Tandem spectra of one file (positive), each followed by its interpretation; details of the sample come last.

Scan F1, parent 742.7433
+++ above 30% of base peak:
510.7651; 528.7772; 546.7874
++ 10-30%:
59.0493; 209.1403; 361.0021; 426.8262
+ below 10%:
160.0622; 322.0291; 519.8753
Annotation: Fragments with one fitting formula: 160.0622 C7H6N5+, 59.0493 C3H7O+.

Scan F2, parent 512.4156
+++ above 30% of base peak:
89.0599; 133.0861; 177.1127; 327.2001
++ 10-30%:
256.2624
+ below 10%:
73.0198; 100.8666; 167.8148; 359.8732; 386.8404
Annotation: Fragments with one fitting formula: 133.0861 C6H13O3+, 89.0599 C4H9O2+.

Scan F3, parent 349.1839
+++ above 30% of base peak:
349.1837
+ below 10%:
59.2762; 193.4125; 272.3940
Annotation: The ion is C14H30NaO8+. This ion alone may not settle the call.

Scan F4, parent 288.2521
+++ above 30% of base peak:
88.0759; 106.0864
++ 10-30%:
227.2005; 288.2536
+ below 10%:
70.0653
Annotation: Fragments with one fitting formula: 106.0864 C4H12NO2+, 88.0759 C4H10NO+.

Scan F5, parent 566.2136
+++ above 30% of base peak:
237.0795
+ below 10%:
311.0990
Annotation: Candidate ion formulas, none certain: C31H37NO5PS+ (score 0.64, explains 70%). If right, neutral C31H36NO5PS, [M+H]+.

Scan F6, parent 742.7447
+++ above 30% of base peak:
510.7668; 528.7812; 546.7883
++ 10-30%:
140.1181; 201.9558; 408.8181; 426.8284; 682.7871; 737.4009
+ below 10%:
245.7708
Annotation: Fragments with one fitting formula: 140.1181 C7H14N3+.

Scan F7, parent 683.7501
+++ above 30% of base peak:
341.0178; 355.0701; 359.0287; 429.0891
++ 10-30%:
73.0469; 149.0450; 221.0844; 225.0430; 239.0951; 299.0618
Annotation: Likely siloxane background ion.

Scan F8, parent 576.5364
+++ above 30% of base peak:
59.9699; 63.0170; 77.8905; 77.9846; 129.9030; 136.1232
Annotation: Likely inorganic or metal-containing ion.

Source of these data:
Organism: Homo sapiens
Acquired on: Thermo Q Exactive Orbitrap
Sample metadata: extract: butanol-methanol (1:1); method: positive polarity, reversed-phase C18; material: LNCaP AI cells; chromatography: Reversed phase; Acquity CSH C18 (100 x 2.1mm, 1.7um)
Data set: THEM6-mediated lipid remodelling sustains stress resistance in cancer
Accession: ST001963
